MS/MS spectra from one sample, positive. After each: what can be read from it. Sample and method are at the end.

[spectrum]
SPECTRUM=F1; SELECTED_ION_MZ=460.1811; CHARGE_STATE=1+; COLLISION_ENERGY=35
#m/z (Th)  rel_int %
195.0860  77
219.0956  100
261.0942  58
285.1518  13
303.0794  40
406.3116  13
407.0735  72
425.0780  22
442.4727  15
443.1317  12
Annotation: Best ion formula, uncertain: C20H30NO11+. This scan alone may not settle the call. Much of the strong signal is not assigned to this ion. It comes off at 3100 s.

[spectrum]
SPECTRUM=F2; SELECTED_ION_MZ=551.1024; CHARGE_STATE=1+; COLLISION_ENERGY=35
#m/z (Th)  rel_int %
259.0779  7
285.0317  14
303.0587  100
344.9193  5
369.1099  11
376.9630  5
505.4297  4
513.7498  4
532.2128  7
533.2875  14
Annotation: Candidate ion formulas, none certain: C18H24N4O14P+, score 0.50. It comes off at 2590 s.

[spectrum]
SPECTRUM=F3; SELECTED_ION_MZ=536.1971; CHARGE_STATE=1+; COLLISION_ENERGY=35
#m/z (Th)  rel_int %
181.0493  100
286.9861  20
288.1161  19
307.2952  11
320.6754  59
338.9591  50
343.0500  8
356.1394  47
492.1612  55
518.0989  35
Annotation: Best ion formula, uncertain: C22H34NO14+. Much of the strong signal is not assigned to this ion. It comes off at 2508 s.

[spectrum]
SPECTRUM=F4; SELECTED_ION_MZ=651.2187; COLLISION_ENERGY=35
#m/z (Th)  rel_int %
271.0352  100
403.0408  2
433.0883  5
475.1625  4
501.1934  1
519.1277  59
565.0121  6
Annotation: Candidate ion formulas, none certain: C33H35N2O12+, score 0.24. The spectrum may be mixed. It comes off at 2896 s.

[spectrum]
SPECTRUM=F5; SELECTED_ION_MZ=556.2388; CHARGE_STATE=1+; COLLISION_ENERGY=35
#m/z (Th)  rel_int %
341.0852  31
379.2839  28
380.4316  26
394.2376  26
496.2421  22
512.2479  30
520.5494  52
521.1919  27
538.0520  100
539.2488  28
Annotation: Best ion formula, uncertain: C26H38NO12+. This scan alone may not settle the call. Much of the strong signal is not assigned to this ion. It comes off at 2302 s.

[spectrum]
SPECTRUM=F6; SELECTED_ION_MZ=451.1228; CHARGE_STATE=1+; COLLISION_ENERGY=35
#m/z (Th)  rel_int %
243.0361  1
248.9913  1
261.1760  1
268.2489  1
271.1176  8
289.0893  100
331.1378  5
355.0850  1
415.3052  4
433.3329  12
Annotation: Candidate ion formulas, none certain: C20H20N4NaO7+, score 0.08. It comes off at 2351 s.

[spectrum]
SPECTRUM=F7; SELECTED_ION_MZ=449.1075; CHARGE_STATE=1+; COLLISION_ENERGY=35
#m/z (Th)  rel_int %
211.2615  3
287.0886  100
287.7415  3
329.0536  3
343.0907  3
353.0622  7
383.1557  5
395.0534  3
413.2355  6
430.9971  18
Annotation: Best ion formula, uncertain: C21H21O11+. This scan alone may not settle the call. It comes off at 2795 s.

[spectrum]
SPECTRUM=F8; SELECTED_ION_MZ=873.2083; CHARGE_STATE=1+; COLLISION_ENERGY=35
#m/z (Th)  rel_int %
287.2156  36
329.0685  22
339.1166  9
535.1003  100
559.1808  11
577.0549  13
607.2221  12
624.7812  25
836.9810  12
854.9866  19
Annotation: Best ion formula, uncertain: C40H41O22+. It comes off at 2782 s.

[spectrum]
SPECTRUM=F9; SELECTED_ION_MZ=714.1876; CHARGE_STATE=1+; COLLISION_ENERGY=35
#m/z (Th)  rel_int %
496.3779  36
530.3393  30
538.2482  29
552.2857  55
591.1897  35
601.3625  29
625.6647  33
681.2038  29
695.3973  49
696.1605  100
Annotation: Ion formula C30H36NO19+; adduct and structure open. Another ion of the same compound would help confirm this. Much of the strong signal is not assigned to this ion. It comes off at 2372 s.

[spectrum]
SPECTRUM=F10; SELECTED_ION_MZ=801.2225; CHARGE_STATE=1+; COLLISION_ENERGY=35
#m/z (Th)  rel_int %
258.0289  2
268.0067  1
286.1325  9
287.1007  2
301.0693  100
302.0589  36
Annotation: Ion formula C38H41O19+; adduct and structure open. This scan alone may not settle the call. It comes off at 2342 s.

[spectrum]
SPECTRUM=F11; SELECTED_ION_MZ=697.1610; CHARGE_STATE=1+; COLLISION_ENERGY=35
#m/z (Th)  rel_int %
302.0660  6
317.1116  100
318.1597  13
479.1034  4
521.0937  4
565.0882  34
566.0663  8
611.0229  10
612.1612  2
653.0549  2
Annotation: Ion formula C30H33O19+; adduct and structure open. This scan alone may not settle the call. Much of the strong signal is not assigned to this ion. It comes off at 2815 s.

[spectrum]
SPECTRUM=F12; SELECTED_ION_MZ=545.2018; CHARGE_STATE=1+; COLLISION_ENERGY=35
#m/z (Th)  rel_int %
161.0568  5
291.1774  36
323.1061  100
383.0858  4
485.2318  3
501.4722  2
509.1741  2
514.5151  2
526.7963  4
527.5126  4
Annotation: No annotation. It comes off at 3003 s.

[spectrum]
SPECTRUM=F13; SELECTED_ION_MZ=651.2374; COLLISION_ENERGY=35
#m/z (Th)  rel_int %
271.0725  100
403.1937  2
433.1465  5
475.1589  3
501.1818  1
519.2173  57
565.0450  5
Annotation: Candidate ion formulas, none certain: C23H44N2O17P+, score 0.33. The spectrum may be mixed. It comes off at 2901 s.

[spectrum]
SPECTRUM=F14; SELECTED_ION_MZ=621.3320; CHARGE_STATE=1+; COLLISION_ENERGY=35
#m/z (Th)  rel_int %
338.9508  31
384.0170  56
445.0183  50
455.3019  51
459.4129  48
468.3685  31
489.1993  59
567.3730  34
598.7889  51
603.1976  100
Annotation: Best ion formula, uncertain: C31H49N4O7S+. Much of the strong signal is not assigned to this ion. It comes off at 2257 s.

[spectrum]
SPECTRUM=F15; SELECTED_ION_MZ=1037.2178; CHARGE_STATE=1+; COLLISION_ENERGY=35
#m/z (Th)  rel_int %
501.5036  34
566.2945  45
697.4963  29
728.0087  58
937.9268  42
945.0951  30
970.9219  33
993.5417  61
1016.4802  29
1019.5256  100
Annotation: Best ion formula, uncertain: C48H45O26+. Another ion of the same compound would help confirm this. Much of the strong signal is not assigned to this ion. It comes off at 3061 s.

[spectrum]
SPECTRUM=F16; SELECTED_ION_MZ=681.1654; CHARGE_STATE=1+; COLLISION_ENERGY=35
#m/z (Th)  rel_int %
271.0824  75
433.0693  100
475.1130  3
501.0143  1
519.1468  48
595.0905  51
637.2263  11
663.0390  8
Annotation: Candidate ion formulas, none certain: C24H34N4O17P+, score 0.13. It comes off at 2515 s.

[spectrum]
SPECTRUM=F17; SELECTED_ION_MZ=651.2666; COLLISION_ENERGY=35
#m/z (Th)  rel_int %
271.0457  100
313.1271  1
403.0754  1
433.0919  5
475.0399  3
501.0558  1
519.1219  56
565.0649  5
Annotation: Unassigned. The spectrum may be mixed. It comes off at 2899 s.

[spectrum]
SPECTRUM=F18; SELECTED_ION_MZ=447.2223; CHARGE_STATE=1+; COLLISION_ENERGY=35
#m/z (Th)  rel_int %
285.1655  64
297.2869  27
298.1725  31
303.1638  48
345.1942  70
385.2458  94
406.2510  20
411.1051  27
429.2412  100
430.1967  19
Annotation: Precursor loses NH3 to 430.1967. It comes off at 2304 s.

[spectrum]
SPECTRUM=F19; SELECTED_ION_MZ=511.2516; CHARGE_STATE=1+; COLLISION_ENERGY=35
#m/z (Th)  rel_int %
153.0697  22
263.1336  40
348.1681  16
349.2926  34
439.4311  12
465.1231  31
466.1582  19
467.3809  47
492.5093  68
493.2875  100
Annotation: Best ion formula, uncertain: C21H44KO11+. Another ion of the same compound would help confirm this. Much of the strong signal is not assigned to this ion. It comes off at 2694 s.

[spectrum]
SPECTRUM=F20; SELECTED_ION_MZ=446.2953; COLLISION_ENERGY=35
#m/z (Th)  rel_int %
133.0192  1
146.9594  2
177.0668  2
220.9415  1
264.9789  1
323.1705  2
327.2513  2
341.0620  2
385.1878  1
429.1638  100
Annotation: Best ion formula, uncertain: C19H44NO10+. Another ion of the same compound would help confirm this. Much of the strong signal is not assigned to this ion. It comes off at 2658 s.

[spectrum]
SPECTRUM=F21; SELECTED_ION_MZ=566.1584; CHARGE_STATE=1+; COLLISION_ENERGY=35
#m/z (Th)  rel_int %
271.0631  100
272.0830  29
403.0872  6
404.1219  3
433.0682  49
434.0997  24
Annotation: Ion formula C26H29O14+; adduct and structure open. The selected precursor is its M+1 isotope peak. It comes off at 2817 s.

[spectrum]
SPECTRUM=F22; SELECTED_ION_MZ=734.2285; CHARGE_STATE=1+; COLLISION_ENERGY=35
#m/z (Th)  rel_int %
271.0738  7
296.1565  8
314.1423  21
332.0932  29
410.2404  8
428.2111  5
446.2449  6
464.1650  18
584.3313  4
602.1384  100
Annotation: Candidate ion formulas, none certain: C42H35F3N3O4S+, score 0.12. It comes off at 2610 s.

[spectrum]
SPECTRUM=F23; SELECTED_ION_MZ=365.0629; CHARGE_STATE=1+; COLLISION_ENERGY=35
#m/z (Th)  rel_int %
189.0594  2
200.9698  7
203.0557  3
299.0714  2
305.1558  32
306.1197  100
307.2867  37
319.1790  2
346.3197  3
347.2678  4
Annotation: Ion formula C15H18KO8+; adduct and structure open. Another ion of the same compound would help confirm this. Much of the strong signal is not assigned to this ion. It comes off at 2227 s.

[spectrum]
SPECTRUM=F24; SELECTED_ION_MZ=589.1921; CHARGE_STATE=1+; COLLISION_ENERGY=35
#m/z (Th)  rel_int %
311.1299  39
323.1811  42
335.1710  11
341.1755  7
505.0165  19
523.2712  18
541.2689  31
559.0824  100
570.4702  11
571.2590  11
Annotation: Best ion formula, uncertain: C29H33O13+. Much of the strong signal is not assigned to this ion. It comes off at 2756 s.

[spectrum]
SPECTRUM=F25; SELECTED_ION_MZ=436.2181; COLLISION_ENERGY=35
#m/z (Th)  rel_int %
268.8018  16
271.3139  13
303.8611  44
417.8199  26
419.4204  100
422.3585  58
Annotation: Best ion formula, uncertain: C20H30N5O6+. Much of the strong signal is not assigned to this ion. It comes off at 2892 s.

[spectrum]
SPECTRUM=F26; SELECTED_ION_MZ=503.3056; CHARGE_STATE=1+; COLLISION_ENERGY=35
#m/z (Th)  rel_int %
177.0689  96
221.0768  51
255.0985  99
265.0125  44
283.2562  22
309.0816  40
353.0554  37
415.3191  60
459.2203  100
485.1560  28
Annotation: Best ion formula, uncertain: C22H47O12+. Another ion of the same compound would help confirm this. Much of the strong signal is not assigned to this ion. It comes off at 2485 s.

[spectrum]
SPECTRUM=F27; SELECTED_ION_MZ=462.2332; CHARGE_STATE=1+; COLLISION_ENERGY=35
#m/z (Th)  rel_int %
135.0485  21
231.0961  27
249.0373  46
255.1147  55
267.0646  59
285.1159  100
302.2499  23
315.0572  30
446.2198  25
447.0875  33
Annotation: Best ion formula, uncertain: C21H36NO10+. This scan alone may not settle the call. Much of the strong signal is not assigned to this ion. It comes off at 3017 s.

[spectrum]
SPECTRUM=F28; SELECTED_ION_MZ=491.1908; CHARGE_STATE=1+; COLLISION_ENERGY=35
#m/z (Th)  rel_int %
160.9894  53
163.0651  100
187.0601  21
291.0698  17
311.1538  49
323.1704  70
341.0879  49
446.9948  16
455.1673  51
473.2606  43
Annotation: Candidate ion formulas, none certain: C24H29F2N4O3S+, score 0.27. It comes off at 2413 s.

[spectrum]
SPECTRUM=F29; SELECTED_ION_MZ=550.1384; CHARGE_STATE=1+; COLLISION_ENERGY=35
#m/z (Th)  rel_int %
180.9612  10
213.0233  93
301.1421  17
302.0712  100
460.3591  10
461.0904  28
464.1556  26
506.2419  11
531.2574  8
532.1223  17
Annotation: No confident match or formula. It comes off at 2527 s.

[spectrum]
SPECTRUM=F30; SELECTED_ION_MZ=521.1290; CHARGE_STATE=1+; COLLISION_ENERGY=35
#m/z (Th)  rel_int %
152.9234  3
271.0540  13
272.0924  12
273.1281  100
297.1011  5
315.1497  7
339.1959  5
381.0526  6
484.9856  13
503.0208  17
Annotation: No annotation. It comes off at 2888 s.

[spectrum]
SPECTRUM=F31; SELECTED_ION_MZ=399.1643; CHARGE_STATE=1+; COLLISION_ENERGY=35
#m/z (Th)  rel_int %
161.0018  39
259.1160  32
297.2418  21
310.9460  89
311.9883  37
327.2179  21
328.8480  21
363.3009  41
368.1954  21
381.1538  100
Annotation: Precursor loses H2O to 381.1538. It comes off at 2655 s.

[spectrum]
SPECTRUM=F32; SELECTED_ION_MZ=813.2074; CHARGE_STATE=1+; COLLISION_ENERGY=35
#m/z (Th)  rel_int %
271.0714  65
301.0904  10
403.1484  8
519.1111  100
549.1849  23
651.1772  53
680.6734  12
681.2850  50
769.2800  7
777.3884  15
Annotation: Best ion formula, uncertain: C35H41O22+. It comes off at 2809 s.

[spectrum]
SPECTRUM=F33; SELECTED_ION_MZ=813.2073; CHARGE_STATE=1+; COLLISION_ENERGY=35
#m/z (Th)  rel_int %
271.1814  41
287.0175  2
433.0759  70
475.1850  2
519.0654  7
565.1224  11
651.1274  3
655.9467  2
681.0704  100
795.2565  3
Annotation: Ion formula C35H41O22+; adduct and structure open. This scan alone may not settle the call. Much of the strong signal is not assigned to this ion. It comes off at 2429 s.

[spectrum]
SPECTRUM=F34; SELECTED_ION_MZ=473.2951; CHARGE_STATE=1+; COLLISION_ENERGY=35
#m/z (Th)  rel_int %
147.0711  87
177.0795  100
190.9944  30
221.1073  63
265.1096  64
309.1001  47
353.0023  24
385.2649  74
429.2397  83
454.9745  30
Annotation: Best ion formula, uncertain: C21H45O11+. This scan alone may not settle the call. Much of the strong signal is not assigned to this ion. It comes off at 2689 s.

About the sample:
Listed for the study as a whole: Petroselinum crispum, blank sample
Mass spectrometer: LTQ-FT (Thermo Fisher Scientific)
Sample: treatment: greenhouse grown, 34S labeled; organism: Petroselinum crispum; cultivar: Paramount; tissue: shoot
Title: LC-MS analysis of parsley
